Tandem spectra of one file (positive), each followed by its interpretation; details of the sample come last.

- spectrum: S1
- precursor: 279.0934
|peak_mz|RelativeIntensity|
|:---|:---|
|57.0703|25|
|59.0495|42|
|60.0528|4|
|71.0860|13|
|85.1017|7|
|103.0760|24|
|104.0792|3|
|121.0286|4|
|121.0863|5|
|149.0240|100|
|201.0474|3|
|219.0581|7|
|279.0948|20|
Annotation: Best ion formula, uncertain: C18H16OP+. Much of the strong signal is not assigned to this ion. The spectrum may be mixed. Retention time: 14.8 min. Energy setting: 35.

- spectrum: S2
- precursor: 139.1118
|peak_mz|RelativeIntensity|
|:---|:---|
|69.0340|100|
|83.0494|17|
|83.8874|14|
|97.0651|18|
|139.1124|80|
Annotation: Tentatively Isophorone, CC1=CC(=O)CC(C)(C)C1 or a related isomer (C9H14O, [M+H]+). Retention time: 14.8 min. Energy setting: 35.
Fragment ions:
69.0340 C4H5O+ (loss of C5H10)
83.0494 C5H7O+ (loss of C4H8)
97.0651 C6H9O+ (loss of C3H6)
139.1124 precursor
Possible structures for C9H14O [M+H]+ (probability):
Isophorone, CC1=CC(=O)CC(C)(C)C1, p=0.31
2-pentylfuran, CCCCCc1ccco1, p=0.14
nona-1,3-dien-1-one, CCCCCC=CC=C=O, p=0.03
not listed, p=0.52

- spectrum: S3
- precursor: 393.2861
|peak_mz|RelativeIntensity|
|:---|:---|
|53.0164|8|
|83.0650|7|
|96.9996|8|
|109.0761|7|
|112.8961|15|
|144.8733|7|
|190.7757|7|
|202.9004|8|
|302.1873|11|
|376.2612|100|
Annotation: Best ion formula, uncertain: C21H37N4O3+. A better scan would help confirm this. Retention time: 14.8 min. Energy setting: 35.
Fragment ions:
109.0761 C6H9N2+
376.2612 C21H34N3O3+ (loss of NH3)

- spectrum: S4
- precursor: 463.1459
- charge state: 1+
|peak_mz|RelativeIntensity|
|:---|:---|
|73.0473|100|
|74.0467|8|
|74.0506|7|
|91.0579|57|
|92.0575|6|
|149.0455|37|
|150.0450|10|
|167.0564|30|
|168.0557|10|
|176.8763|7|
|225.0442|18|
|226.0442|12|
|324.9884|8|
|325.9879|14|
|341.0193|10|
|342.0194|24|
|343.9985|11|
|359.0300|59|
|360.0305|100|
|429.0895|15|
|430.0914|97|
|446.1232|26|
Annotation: Likely siloxane background ion. Retention time: 14.8 min. Energy setting: 35.

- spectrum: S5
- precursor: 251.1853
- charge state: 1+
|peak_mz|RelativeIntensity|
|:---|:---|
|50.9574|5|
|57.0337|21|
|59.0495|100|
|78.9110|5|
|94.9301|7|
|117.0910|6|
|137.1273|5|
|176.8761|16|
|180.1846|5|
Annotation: Tentatively Tetrapropylene glycol, CC(O)COC(C)COC(C)COC(C)CO (C12H26O5, [M+H]+). Likely class: Organooxygen compounds. Retention time: 14.8 min. Energy setting: 35.
Fragment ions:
57.0337 C3H5O+ (loss of C9H22O4)
59.0495 C3H7O+ (loss of C9H20O4)
117.0910 C6H13O2+ (loss of C6H14O3)
Possible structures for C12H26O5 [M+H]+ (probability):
Tetrapropylene glycol, CC(O)COC(C)COC(C)COC(C)CO, p=0.53
CC(O)COC(C)COCC(C)OCC(C)O, p=0.06
1-[2-[2-(2-hydroxypropoxy)propoxy]propoxy]propan-2-ol, CC(O)COCC(C)OCC(C)OCC(C)O, p=0.05
CC(O)COCC(C)OC(C)COCC(C)O, p=0.05
3-[3-[3-(3-hydroxypropoxy)propoxy]propoxy]propan-1-ol, OCCCOCCCOCCCOCCCO, p=0.05
not listed, p=0.26

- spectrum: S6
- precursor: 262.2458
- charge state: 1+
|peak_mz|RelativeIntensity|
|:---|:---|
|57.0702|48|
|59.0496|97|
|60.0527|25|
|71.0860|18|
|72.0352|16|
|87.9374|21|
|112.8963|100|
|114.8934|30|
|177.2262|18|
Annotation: Ion formula C15H33O3+; adduct and structure open. What was isolated is the M+1 isotope of that ion. Retention time: 14.8 min. Energy setting: 35.

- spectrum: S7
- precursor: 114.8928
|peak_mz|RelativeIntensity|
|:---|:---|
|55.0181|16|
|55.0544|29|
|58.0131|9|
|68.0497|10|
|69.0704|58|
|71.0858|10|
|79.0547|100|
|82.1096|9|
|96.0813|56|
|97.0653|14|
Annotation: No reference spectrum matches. No confident formula. The spectrum may be mixed. Retention time: 14.8 min. Energy setting: 35.

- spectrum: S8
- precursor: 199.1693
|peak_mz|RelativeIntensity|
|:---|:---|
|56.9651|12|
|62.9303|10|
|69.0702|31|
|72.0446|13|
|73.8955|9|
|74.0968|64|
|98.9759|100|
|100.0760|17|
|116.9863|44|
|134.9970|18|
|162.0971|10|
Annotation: Best ion formula, uncertain: C12H23O2+. Much of the strong signal is not assigned to this ion. The spectrum may be mixed. Retention time: 14.8 min. Energy setting: 35.

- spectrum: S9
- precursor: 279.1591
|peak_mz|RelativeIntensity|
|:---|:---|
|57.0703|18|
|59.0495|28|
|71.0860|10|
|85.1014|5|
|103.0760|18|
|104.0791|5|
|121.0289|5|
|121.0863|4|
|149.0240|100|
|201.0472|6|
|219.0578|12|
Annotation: Ion C16H23O4+, likely [M+H]+ of C16H22O4; structure open. Likely class: Benzene and substituted derivatives. Retention time: 14.8 min. Energy setting: 35.
Fragment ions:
57.0703 C4H9+
59.0495 C3H7O+
71.0860 C5H11+
85.1014 C6H13+ (loss of C10H10O4)
103.0760 C5H11O2+ (loss of C11H12O2)
121.0289 C7H5O2+ (loss of C9H18O2)
149.0240 C8H5O3+ (loss of C8H18O)
Possible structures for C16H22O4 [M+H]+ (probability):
Dibutyl phthalate, CCCCOC(=O)c1ccccc1C(=O)OCCCC, p=0.30
Octyl hydrogen phthalate, CCCCCCCCOC(=O)c1ccccc1C(=O)O, p=0.08
Diisobutyl phthalate, CC(C)COC(=O)c1ccccc1C(=O)OCC(C)C, p=0.07
not listed, p=0.55

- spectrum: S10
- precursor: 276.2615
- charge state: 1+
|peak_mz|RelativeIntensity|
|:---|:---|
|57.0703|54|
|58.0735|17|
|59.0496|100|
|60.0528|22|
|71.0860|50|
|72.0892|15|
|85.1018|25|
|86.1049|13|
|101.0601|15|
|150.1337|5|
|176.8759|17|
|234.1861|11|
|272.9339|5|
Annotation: Ion C16H35O3+, likely [M+H]+ of C16H34O3; structure open. What was isolated is the M+1 isotope of that ion. Retention time: 14.8 min. Energy setting: 35.

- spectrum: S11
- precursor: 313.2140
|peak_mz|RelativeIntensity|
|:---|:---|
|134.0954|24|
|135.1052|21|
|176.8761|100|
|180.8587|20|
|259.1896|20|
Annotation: Ion formula C16H34KO3+; adduct and structure open. Another ion of the same compound would help confirm this. Much of the strong signal is not assigned to this ion. Retention time: 14.8 min. Energy setting: 35.

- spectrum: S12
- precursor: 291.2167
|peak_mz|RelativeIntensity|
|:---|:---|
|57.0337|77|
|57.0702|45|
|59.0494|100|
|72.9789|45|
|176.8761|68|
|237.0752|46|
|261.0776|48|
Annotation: Best ion formula, uncertain: C15H31O5+. Retention time: 14.8 min. Energy setting: 35.
Fragment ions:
57.0337 C3H5O+
57.0702 C4H9+
59.0494 C3H7O+

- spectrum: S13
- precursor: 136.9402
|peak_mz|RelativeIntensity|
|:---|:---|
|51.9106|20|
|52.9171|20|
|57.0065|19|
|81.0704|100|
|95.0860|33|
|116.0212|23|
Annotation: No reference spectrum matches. No confident formula. Retention time: 14.8 min. Energy setting: 35.

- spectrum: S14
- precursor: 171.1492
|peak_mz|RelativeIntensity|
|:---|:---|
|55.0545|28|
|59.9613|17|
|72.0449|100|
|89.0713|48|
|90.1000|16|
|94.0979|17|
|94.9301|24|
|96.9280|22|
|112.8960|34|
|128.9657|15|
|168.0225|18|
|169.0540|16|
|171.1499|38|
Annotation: Ion formula C9H19N2O+; adduct and structure open. A better scan would help confirm this. Retention time: 14.8 min. Energy setting: 35.

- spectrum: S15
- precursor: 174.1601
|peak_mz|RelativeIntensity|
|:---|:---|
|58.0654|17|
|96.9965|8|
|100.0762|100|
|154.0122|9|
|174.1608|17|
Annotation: Tentatively N-[3-(3-aminopropylamino)propyl]acetamide, CC(=O)NCCCNCCCN (C8H19N3O, [M+H]+). Likely class: Carboxylic acids and derivatives. Retention time: 14.8 min. Energy setting: 35.
Fragment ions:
58.0654 C3H8N+ (loss of C5H12N2O)
100.0762 C5H10NO+ (loss of C3H10N2)
174.1608 precursor
Possible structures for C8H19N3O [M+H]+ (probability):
N-[3-(3-aminopropylamino)propyl]acetamide, CC(=O)NCCCNCCCN, p=0.53
4-(3-aminopropylamino)-N-methylbutanamide, CNC(=O)CCCNCCCN, p=0.05
not listed, p=0.42

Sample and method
Sample origin: Vibrio cholerae
Instrument: Thermo Fusion Orbitrap
Strain: N16961 background
Material: bacterial cells
Method: hilic pos
Run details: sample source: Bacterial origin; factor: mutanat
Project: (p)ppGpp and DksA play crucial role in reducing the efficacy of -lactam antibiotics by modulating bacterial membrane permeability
